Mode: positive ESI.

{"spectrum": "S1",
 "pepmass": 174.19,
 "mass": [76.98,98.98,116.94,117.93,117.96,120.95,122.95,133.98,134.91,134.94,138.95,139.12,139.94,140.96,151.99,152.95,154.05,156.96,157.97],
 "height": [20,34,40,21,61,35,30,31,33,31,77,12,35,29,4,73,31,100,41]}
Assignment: Best ion formula, uncertain: C10H24NO+. It comes off at 3.7 min.

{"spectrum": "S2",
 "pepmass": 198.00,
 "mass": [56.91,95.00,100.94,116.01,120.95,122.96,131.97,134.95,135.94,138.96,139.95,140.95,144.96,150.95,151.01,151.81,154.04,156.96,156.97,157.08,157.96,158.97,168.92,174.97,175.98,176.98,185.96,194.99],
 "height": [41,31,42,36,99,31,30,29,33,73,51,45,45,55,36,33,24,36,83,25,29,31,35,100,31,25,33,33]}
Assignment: Reads as inorganic or metal-containing ion. It comes off at 3.8 min.

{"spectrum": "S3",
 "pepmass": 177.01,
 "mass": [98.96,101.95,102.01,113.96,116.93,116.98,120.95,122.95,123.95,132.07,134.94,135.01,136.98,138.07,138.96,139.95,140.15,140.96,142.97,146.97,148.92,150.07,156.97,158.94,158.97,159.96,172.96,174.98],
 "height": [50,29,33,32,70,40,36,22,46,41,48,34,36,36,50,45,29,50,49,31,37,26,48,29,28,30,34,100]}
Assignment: Reads as inorganic or metal-containing ion. It comes off at 3.8 min.

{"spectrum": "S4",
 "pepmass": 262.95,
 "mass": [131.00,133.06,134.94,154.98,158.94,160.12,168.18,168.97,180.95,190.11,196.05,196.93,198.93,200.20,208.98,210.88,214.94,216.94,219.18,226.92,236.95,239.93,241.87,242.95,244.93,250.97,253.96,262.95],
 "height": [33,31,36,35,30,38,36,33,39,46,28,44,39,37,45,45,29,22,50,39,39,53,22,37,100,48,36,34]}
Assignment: Reads as inorganic or metal-containing ion. It comes off at 3.9 min.

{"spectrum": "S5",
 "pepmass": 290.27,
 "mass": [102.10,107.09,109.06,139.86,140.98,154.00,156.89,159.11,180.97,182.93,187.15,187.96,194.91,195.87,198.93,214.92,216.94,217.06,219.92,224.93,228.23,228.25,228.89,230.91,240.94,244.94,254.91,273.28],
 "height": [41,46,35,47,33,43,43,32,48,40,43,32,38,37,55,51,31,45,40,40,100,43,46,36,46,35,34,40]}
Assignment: Best ion formula, uncertain: C16H36NO3+. It comes off at 4.0 min.

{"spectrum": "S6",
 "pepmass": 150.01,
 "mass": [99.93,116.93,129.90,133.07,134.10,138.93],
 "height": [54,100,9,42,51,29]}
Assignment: Reads as inorganic or metal-containing ion. It comes off at 4.2 min.

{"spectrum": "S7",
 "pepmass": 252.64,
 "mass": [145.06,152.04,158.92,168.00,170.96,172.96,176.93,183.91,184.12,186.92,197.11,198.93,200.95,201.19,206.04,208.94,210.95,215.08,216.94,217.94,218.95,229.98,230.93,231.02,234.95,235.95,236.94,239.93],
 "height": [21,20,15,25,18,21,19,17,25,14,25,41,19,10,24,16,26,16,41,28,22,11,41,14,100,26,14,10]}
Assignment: Reads as inorganic or metal-containing ion. It comes off at 4.4 min.

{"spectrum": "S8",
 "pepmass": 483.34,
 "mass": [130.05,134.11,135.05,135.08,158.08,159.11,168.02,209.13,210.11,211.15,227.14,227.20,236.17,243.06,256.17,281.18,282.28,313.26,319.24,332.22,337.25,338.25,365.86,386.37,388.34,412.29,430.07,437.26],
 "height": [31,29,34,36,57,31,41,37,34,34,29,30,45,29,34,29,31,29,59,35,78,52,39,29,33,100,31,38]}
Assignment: Tentatively glycocholic acid, CC(CCC(=O)NCC(=O)O)C1CCC2C3C(O)CC4CC(O)CCC4(C)C3CC(O)C12C or a related isomer (C26H43NO6, [M+NH4]+). It comes off at 4.4 min.
Possible structures for C26H43NO6 [M+NH4]+ (probability): glycocholic acid, CC(CCC(=O)NCC(=O)O)C1CCC2C3C(O)CC4CC(O)CCC4(C)C3CC(O)C12C 24%; CC(CCC(=O)NCC(=O)O)C1CCC2C3CC(O)C4CC(O)CCC4(C)C3CC(O)C12C 11%; glycohyocholic acid, CC(CCC(=O)NCC(=O)O)C1CCC2C3C(O)C(O)C4CC(O)CCC4(C)C3CCC12C 9%; CC(CCC(=O)NCC(=O)O)C1CCC2C3(O)CCC4CC(O)CCC4(C)C3CC(O)C12C 4%; CC(CCC(=O)NCC(=O)O)C1CCC2C3CC(O)C4C(O)CCCC4(C)C3CC(O)C12C 4%; other 48%

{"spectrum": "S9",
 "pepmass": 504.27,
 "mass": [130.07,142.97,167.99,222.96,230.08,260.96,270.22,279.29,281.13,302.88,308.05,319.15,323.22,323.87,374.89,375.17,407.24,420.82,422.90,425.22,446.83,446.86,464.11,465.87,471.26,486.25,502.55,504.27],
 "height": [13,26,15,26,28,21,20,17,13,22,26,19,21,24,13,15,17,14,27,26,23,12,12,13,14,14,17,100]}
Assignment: Best ion formula, uncertain: C26H43KNO6+. Another ion of the same compound would help confirm this. It comes off at 4.4 min.

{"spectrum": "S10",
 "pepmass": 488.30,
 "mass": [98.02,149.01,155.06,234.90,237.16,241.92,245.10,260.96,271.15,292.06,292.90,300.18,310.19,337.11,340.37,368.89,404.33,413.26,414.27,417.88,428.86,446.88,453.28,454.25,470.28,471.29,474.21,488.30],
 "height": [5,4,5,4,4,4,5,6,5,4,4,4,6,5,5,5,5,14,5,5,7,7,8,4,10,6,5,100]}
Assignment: Best ion formula, uncertain: C26H43NNaO6+. It comes off at 4.6 min.

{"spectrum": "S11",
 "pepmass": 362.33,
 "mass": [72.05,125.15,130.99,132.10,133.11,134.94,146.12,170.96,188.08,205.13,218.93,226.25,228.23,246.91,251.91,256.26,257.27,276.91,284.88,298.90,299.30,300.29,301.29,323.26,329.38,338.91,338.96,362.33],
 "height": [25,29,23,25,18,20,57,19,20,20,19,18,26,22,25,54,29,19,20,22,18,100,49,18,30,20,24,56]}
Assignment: Best ion formula, uncertain: C20H44NO4+. It comes off at 4.6 min.

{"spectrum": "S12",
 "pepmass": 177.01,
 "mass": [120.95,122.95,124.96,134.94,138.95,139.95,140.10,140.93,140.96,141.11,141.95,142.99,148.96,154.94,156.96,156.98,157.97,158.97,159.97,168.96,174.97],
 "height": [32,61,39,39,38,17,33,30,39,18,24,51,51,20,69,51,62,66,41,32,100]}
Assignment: Reads as inorganic or metal-containing ion. It comes off at 4.6 min.

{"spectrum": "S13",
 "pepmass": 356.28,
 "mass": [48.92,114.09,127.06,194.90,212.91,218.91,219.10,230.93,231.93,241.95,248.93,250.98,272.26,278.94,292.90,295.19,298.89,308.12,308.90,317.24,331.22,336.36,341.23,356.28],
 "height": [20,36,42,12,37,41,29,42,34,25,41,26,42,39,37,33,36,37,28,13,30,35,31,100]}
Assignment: Best ion formula, uncertain: C18H39NNaO4+. Another ion of the same compound would help confirm this. It comes off at 4.6 min.

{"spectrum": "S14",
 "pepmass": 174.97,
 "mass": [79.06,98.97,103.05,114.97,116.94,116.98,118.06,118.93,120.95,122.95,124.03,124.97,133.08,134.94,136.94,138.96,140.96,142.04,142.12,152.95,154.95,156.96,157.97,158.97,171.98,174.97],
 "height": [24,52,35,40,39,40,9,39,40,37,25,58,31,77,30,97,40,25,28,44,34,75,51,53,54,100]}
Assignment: Reads as inorganic or metal-containing ion. It comes off at 4.8 min.

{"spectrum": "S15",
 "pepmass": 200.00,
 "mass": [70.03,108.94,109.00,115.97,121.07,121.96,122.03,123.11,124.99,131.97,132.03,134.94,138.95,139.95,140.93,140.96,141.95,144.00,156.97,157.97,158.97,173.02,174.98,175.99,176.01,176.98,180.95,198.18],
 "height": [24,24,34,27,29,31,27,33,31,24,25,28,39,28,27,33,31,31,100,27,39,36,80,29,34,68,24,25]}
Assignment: Reads as inorganic or metal-containing ion. It comes off at 4.9 min.

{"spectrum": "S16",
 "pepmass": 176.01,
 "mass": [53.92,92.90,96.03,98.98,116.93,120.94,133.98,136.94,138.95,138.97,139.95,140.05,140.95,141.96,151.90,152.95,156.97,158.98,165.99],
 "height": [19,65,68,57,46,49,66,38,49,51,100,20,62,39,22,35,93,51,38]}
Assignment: Reads as inorganic or metal-containing ion. It comes off at 5.0 min.

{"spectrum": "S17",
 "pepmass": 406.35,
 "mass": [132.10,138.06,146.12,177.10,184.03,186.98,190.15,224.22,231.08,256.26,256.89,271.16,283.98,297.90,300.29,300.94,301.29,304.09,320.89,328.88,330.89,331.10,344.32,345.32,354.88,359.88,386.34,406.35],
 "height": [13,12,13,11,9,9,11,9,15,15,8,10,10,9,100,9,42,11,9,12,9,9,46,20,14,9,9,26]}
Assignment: Best ion formula, uncertain: C22H48NO5+. It comes off at 5.2 min.

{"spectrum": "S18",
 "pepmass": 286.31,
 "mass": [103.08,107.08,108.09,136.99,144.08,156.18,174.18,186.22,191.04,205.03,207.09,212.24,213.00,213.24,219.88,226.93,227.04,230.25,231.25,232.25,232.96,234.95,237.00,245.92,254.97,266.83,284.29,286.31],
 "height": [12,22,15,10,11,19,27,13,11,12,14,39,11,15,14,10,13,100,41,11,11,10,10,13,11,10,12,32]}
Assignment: Best ion formula, uncertain: C18H40NO+. It comes off at 5.7 min.

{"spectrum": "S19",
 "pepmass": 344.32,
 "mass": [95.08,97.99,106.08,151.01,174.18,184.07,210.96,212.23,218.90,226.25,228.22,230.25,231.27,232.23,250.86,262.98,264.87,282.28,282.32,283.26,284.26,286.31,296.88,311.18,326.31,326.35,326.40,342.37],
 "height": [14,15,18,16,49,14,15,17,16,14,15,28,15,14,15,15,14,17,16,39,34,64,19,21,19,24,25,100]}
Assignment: Best ion formula, uncertain: C20H42NO3+. It comes off at 6.4 min.

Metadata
Study organism: Bryozoan and Tunicates
Mass spectrometer: maXis
Study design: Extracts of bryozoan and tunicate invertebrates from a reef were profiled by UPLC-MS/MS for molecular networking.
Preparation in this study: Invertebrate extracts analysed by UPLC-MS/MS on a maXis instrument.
Run details: material: invertebrate extract (bryozoan or tunicate); method: UPLC-MS/MS, maXis
Title: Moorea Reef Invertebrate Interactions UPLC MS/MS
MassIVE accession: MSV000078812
